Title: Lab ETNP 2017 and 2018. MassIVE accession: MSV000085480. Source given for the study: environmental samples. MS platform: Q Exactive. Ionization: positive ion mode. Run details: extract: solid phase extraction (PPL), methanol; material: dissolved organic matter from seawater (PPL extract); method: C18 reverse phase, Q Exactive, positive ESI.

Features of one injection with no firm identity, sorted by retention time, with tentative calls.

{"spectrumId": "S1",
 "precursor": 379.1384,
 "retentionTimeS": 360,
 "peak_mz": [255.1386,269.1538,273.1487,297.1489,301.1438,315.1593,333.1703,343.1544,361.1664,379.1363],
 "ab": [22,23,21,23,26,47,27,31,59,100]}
No confident match or formula.

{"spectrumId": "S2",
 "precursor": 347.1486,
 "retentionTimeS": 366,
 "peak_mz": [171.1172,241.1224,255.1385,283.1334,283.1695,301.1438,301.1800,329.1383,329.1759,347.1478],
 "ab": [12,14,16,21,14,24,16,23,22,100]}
Ion C19H23O6+, likely [M+H]+ of C19H22O6; structure open.
Structure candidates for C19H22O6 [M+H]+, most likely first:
- Gibberellic acid, C=C1CC23CC1(O)CCC2C12C=CC(O)C(C)(C(=O)O1)C2C3C(=O)O: 9%
- Ponalactone A, CC(C)C1OC(=O)C=C2C1=CC1OC(=O)C3(C)C(O)C4OC4C2(C)C13: 6%
- not listed: 85%
Fragment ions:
- 171.1172 = C13H15+
- 241.1224 = C16H17O2+
- 255.1385 = C17H19O2+
- 283.1334 = C18H19O3+
- 301.1438 = C18H21O4+
- 329.1383 = C19H21O5+
- 347.1478 = C19H23O6+ precursor

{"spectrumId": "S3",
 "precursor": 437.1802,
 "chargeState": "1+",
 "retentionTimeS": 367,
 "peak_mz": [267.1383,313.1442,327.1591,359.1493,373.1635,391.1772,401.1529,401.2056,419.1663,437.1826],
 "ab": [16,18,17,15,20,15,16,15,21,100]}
Ion C22H29O9+, likely [M+H]+ of C22H28O9; structure open.
Structure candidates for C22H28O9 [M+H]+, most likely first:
- holocanthone, CC(=O)OC1C(=O)OC2CC3C(C)=CC(=O)C(O)C3(C)C3C4(O)OCC23C1C(C)C4O: 10%
- not listed: 90%
Fragment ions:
- 267.1383 = C18H19O2+
- 313.1442 = C19H21O4+
- 327.1591 = C20H23O4+
- 359.1493 = C20H23O6+
- 437.1826 = C22H29O9+ precursor

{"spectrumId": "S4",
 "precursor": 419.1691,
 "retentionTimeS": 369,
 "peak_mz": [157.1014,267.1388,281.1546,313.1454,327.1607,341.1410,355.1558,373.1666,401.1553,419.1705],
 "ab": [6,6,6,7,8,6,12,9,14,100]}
Ion formula C22H27O8+; adduct and structure open.
Fragment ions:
- 157.1014 = C12H13+
- 267.1388 = C18H19O2+
- 281.1546 = C19H21O2+
- 419.1705 = C22H27O8+ precursor

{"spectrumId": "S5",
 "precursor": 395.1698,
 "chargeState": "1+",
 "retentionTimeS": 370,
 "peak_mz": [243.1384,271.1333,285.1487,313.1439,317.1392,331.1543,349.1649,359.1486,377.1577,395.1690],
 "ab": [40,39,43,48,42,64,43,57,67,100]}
Ion C20H27O8+, likely [M+H]+ of C20H26O8; structure open.
Fragment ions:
- 243.1384 = C16H19O2+
- 271.1333 = C17H19O3+
- 285.1487 = C18H21O3+
- 313.1439 = C19H21O4+
- 317.1392 = C18H21O5+
- 331.1543 = C19H23O5+
- 349.1649 = C19H25O6+
- 359.1486 = C20H23O6+
- 395.1690 = C20H27O8+ precursor

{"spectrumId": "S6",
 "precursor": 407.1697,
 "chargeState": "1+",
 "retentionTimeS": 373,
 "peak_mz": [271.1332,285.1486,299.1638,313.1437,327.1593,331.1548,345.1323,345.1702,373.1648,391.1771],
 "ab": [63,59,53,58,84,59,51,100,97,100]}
Tentative composition C21H27O8+.
Fragment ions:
- 271.1332 = C17H19O3+
- 285.1486 = C18H21O3+
- 299.1638 = C19H23O3+
- 313.1437 = C19H21O4+
- 327.1593 = C20H23O4+
- 331.1548 = C19H23O5+
- 345.1702 = C20H25O5+

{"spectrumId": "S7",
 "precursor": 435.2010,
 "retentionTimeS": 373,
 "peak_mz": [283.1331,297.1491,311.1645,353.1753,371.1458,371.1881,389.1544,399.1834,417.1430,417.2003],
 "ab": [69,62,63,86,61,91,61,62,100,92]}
Ion C23H31O8+, likely [M+H]+ of C23H30O8; structure open. This scan alone may not settle the call.
Fragment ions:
- 283.1331 = C18H19O3+
- 297.1491 = C19H21O3+
- 311.1645 = C20H23O3+
- 353.1753 = C22H25O4+

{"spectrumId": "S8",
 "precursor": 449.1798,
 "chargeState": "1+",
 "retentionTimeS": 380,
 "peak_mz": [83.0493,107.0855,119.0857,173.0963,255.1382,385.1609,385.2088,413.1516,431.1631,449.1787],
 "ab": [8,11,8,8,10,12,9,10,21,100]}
Ion formula C23H29O9+; adduct and structure open. This scan alone may not settle the call.
Fragment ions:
- 83.0493 = C5H7O+
- 107.0855 = C8H11+
- 119.0857 = C9H11+
- 173.0963 = C12H13O+
- 255.1382 = C17H19O2+
- 449.1787 = C23H29O9+ precursor

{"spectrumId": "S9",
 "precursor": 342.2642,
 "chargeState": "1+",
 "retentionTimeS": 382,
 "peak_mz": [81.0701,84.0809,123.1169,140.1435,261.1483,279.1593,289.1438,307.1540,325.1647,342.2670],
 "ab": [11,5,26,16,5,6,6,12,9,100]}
Low-mass fragments fit 140.1435 C9H18N+, 123.1169 C9H15+, 84.0809 C5H10N+, 81.0701 C6H9+. Often a marker: 84.0809 (lysine or pipecolate immonium); isomers are possible.

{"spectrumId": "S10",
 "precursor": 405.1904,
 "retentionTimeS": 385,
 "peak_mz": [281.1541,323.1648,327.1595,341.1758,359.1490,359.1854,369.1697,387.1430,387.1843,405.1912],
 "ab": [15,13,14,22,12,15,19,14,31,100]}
Ion C22H29O7+, likely [M+H]+ of C22H28O7; structure open.
Fragment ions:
- 281.1541 = C19H21O2+
- 323.1648 = C21H23O3+
- 327.1595 = C20H23O4+
- 341.1758 = C21H25O4+
- 359.1490 = C20H23O6+
- 359.1854 = C21H27O5+
- 369.1697 = C22H25O5+
- 405.1912 = C22H29O7+ precursor

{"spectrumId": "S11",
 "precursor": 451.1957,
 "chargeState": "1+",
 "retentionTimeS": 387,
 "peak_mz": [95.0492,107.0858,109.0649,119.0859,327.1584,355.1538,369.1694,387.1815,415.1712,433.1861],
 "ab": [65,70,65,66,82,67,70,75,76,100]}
Tentative composition C23H31O9+.
Fragment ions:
- 95.0492 = C6H7O+
- 107.0858 = C8H11+
- 109.0649 = C7H9O+
- 119.0859 = C9H11+
- 327.1584 = C20H23O4+
- 355.1538 = C21H23O5+
- 369.1694 = C22H25O5+
- 387.1815 = C22H27O6+
- 433.1861 = C23H29O8+

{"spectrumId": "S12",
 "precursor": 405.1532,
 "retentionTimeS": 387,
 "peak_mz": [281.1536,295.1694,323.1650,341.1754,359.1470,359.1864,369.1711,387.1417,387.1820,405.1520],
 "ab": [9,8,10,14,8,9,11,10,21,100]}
Losses from the precursor: H2O to 387.1417, CH2O2 to 359.1470.

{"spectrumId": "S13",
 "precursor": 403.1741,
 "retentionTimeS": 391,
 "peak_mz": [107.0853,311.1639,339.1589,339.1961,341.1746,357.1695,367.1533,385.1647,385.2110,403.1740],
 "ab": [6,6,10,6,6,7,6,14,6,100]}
Tentative composition C22H27O7+. This scan alone may not settle the call.
Fragment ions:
- 107.0853 = C8H11+
- 311.1639 = C20H23O3+
- 339.1589 = C21H23O4+
- 341.1746 = C21H25O4+
- 357.1695 = C21H25O5+
- 367.1533 = C22H23O5+
- 385.1647 = C22H25O6+
- 403.1740 = C22H27O7+ precursor

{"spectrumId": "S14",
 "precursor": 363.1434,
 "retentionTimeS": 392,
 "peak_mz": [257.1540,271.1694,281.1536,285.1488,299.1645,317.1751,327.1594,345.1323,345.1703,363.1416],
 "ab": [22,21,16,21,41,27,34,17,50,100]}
Losses from the precursor: H2O to 345.1323.

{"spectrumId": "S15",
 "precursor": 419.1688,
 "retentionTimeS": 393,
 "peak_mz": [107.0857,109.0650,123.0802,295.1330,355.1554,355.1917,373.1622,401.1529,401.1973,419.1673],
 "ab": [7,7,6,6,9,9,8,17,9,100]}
Low-mass fragments fit 123.0802 C8H11O+, 109.0650 C7H9O+, 107.0857 C8H11+.

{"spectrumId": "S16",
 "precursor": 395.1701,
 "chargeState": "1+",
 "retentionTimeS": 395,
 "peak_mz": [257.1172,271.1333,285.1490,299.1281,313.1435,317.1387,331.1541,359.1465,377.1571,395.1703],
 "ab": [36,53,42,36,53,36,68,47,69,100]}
Ion C20H27O8+, likely [M+H]+ of C20H26O8; structure open.
Fragment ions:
- 257.1172 = C16H17O3+
- 271.1333 = C17H19O3+
- 285.1490 = C18H21O3+
- 299.1281 = C18H19O4+
- 313.1435 = C19H21O4+
- 317.1387 = C18H21O5+
- 331.1541 = C19H23O5+
- 395.1703 = C20H27O8+ precursor

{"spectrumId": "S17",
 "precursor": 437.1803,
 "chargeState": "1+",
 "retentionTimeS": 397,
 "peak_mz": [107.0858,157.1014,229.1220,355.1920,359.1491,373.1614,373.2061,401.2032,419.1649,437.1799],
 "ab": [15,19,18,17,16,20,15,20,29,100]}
Tentative composition C22H29O9+.
Fragment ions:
- 107.0858 = C8H11+
- 157.1014 = C12H13+
- 229.1220 = C15H17O2+
- 359.1491 = C20H23O6+
- 437.1799 = C22H29O9+ precursor

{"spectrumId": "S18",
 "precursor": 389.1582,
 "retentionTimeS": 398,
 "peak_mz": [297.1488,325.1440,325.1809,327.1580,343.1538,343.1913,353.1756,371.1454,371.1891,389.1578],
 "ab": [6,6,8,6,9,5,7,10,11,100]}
Tentative composition C19H26NaO7+.
Fragment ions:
- 297.1488 = C19H21O3+
- 389.1578 = C19H26NaO7+ precursor

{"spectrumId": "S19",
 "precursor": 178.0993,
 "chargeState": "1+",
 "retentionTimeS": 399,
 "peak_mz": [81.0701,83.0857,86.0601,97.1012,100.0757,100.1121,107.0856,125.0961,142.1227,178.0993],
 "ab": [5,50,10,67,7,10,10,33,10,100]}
Tentatively 8-chlorooctanamide, NC(=O)CCCCCCCCl (C8H16ClNO, [M+H]+). Class: Fatty Acyls.
Structure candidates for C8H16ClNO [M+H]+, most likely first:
- 8-chlorooctanamide, NC(=O)CCCCCCCCl: 64%
- not listed: 36%
Fragment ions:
- 81.0701 = C6H9+
- 83.0857 = C6H11+
- 86.0601 = C4H8NO+
- 97.1012 = C7H13+
- 100.0757 = C5H10NO+
- 100.1121 = C6H14N+
- 142.1227 = C8H16NO+
- 178.0993 = C8H17ClNO+ precursor

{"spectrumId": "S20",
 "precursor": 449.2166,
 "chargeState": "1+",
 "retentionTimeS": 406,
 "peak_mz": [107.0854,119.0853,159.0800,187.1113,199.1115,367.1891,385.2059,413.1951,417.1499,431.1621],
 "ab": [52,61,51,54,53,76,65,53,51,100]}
Tentative composition C24H33O8+.
Fragment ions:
- 107.0854 = C8H11+
- 119.0853 = C9H11+
- 159.0800 = C11H11O+
- 187.1113 = C13H15O+
- 199.1115 = C14H15O+
- 413.1951 = C24H29O6+

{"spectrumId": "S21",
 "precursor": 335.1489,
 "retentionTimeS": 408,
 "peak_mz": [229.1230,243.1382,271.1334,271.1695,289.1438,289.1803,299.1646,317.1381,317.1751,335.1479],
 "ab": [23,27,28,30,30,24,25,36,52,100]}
Ion C18H23O6+, likely [M+H]+ of C18H22O6; structure open.
Fragment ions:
- 229.1230 = C15H17O2+
- 243.1382 = C16H19O2+
- 271.1334 = C17H19O3+
- 289.1438 = C17H21O4+
- 317.1381 = C18H21O5+
- 335.1479 = C18H23O6+ precursor

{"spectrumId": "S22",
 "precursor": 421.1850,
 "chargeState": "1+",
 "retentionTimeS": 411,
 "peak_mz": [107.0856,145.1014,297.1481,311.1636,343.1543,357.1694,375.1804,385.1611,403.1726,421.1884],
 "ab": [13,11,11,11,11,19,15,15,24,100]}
Ion C22H29O8+, likely [M+H]+ of C22H28O8; structure open.
Structure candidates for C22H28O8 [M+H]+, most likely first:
- CC1CC12C(=O)C1=C(C(=O)C2O)C2(C)CCCC(C)(CC(=O)O)C2C(O)C1OC=O: 10%
- not listed: 90%
Fragment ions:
- 107.0856 = C8H11+
- 145.1014 = C11H13+
- 297.1481 = C19H21O3+
- 311.1636 = C20H23O3+
- 343.1543 = C20H23O5+
- 357.1694 = C21H25O5+
- 375.1804 = C21H27O6+
- 421.1884 = C22H29O8+ precursor

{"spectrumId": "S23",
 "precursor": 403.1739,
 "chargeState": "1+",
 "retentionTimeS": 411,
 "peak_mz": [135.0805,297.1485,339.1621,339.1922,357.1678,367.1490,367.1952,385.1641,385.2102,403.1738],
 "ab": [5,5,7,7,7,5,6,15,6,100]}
Ion formula C22H27O7+; adduct and structure open. This scan alone may not settle the call.
Fragment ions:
- 135.0805 = C9H11O+
- 297.1485 = C19H21O3+
- 385.1641 = C22H25O6+
- 403.1738 = C22H27O7+ precursor

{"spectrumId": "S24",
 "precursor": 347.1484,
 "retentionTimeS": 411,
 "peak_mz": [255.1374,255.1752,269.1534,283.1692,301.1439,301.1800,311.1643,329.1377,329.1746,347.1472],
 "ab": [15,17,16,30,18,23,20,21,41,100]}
Ion C19H23O6+, likely [M+H]+ of C19H22O6; structure open.
Fragment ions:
- 255.1374 = C17H19O2+
- 269.1534 = C18H21O2+
- 301.1439 = C18H21O4+
- 329.1377 = C19H21O5+
- 347.1472 = C19H23O6+ precursor

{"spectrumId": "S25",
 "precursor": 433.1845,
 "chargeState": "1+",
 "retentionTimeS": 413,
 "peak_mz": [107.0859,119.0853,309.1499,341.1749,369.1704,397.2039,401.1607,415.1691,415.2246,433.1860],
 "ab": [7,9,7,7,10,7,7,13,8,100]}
Ion C23H29O8+, likely [M+H]+ of C23H28O8; structure open.
Fragment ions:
- 107.0859 = C8H11+
- 119.0853 = C9H11+
- 341.1749 = C21H25O4+
- 369.1704 = C22H25O5+
- 401.1607 = C22H25O7+
- 433.1860 = C23H29O8+ precursor

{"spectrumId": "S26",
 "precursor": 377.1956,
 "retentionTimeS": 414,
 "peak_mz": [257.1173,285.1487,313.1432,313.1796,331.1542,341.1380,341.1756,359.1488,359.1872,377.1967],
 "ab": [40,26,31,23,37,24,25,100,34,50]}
Tentative composition C21H29O6+.
Fragment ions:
- 257.1173 = C16H17O3+
- 285.1487 = C18H21O3+
- 313.1432 = C19H21O4+
- 313.1796 = C20H25O3+
- 331.1542 = C19H23O5+
- 341.1756 = C21H25O4+
- 377.1967 = C21H29O6+ precursor

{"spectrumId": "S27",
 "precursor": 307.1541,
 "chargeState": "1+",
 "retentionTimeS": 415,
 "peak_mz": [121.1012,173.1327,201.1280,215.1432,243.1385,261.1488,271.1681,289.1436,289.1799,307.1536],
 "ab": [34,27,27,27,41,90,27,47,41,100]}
Ion C17H23O5+, likely [M+H]+ of C17H22O5; structure open.
Fragment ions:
- 121.1012 = C9H13+
- 173.1327 = C13H17+
- 201.1280 = C14H17O+
- 215.1432 = C15H19O+
- 243.1385 = C16H19O2+
- 261.1488 = C16H21O3+
- 289.1436 = C17H21O4+
- 307.1536 = C17H23O5+ precursor

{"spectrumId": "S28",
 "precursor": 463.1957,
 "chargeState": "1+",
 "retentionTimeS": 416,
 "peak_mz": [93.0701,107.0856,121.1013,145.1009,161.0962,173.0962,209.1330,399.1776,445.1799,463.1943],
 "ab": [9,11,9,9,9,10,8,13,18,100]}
Ion formula C24H31O9+; adduct and structure open. This scan alone may not settle the call.
Structure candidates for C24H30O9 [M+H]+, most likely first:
- COC(=O)C1CC(OC(C)=O)C(=O)C2C1(C)CCC1C(=O)OC(C(O)c3ccco3)CC12C: 6%
- Retrocalamin, COC(=O)CC(O)C1(C)CC(=O)C(O)C2(C)C1CCC1(C)C(c3ccoc3)OC(=O)C3OC312: 4%
- not listed: 90%
Fragment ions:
- 93.0701 = C7H9+
- 107.0856 = C8H11+
- 121.1013 = C9H13+
- 145.1009 = C11H13+
- 161.0962 = C11H13O+
- 173.0962 = C12H13O+
- 209.1330 = C16H17+
- 463.1943 = C24H31O9+ precursor

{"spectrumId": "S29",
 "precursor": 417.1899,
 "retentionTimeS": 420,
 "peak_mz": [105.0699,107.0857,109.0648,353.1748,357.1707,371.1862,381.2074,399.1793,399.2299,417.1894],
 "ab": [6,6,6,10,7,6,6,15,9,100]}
Ion formula C23H29O7+; adduct and structure open. This scan alone may not settle the call.
Fragment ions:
- 105.0699 = C8H9+
- 107.0857 = C8H11+
- 109.0648 = C7H9O+
- 353.1748 = C22H25O4+
- 357.1707 = C21H25O5+
- 371.1862 = C22H27O5+
- 417.1894 = C23H29O7+ precursor

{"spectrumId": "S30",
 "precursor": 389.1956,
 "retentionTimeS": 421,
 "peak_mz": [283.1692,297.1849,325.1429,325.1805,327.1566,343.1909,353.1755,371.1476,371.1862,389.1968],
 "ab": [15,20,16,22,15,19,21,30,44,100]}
Ion C22H29O6+, likely [M+H]+ of C22H28O6; structure open.
Fragment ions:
- 283.1692 = C19H23O2+
- 297.1849 = C20H25O2+
- 325.1429 = C20H21O4+
- 325.1805 = C21H25O3+
- 343.1909 = C21H27O4+
- 353.1755 = C22H25O4+
- 371.1862 = C22H27O5+
- 389.1968 = C22H29O6+ precursor

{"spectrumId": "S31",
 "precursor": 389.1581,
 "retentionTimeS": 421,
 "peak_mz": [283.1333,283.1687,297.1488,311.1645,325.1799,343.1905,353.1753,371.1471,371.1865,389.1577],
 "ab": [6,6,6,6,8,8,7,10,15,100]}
Tentative composition C19H26NaO7+.
Fragment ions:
- 283.1333 = C18H19O3+
- 297.1488 = C19H21O3+
- 371.1471 = C19H24NaO6+
- 389.1577 = C19H26NaO7+ precursor

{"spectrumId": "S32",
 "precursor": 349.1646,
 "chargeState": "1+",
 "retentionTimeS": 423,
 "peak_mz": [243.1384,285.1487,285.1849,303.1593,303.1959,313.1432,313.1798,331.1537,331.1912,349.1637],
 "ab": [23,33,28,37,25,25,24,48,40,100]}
Ion C19H25O6+, likely [M+H]+ of C19H24O6; structure open.
Fragment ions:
- 243.1384 = C16H19O2+
- 285.1487 = C18H21O3+
- 303.1593 = C18H23O4+
- 313.1432 = C19H21O4+
- 331.1537 = C19H23O5+
- 349.1637 = C19H25O6+ precursor

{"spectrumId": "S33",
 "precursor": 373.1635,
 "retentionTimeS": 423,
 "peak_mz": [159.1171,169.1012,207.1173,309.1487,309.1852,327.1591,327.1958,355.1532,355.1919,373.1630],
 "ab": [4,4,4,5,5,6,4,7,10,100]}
Tentative composition C19H26NaO6+. This ion alone may not settle the call.
Fragment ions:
- 159.1171 = C12H15+
- 169.1012 = C13H13+
- 207.1173 = C16H15+
- 373.1630 = C19H26NaO6+ precursor

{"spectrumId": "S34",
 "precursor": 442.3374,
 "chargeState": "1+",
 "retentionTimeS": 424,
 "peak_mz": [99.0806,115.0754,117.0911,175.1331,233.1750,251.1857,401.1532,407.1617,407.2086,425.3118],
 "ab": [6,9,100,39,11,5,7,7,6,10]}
Likely PPG (7), CC(O)COC(C)COC(C)COC(C)COC(C)COC(C)COC(C)CO (C21H44O8, [M+NH4]+). Class: Organooxygen compounds.
Structure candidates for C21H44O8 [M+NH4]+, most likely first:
- PPG (7), CC(O)COC(C)COC(C)COC(C)COC(C)COC(C)COC(C)CO: 72%
- CC(O)COCC(C)OCC(C)OCC(C)OCC(C)OCC(C)OCC(C)O: 4%
- not listed: 24%
Fragment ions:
- 99.0806 = C6H11O+
- 115.0754 = C6H11O2+
- 117.0911 = C6H13O2+
- 175.1331 = C9H19O3+
- 233.1750 = C12H25O4+
- 251.1857 = C12H27O5+
- 425.3118 = C21H45O8+
